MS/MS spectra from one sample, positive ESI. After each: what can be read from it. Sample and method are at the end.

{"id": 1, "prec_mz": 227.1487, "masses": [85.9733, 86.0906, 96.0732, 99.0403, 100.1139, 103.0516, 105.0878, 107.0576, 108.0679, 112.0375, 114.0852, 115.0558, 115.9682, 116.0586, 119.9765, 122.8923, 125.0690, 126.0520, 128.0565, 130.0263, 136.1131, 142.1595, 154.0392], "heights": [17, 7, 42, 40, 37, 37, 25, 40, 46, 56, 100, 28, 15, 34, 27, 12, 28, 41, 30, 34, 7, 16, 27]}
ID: No confident formula. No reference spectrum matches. RT = 5.6 min

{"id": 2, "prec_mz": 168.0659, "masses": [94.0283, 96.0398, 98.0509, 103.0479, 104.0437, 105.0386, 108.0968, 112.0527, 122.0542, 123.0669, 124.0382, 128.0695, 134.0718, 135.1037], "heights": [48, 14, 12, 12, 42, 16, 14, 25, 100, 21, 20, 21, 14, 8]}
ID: Peaks explained: 124.0382 C6H6NO2+, 94.0283 C5H4NO+. Ion C8H10NO3+, likely [M+H]+ of C8H9NO3; structure open. Some main peaks are unassigned, so the spectrum may be mixed. RT = 5.6 min

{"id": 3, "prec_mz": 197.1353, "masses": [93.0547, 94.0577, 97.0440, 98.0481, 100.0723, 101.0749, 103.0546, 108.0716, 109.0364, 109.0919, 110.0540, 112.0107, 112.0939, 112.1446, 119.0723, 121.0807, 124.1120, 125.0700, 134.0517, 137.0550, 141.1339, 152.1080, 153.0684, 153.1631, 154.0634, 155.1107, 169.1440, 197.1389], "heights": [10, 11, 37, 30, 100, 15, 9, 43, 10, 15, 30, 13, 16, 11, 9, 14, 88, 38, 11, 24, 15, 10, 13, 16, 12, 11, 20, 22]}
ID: No confident formula. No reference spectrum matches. RT = 5.7 min

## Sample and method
Source: Bacteria (unidentified marine isolate)
Instrument: micrOTOF-Q II
Sample: insecticidal activity class: B; method: C18 reverse phase, ESI positive, micrOTOF-Q II; medium: A1 liquid medium; extract: ethyl acetate; material: bacterial culture extract
Project: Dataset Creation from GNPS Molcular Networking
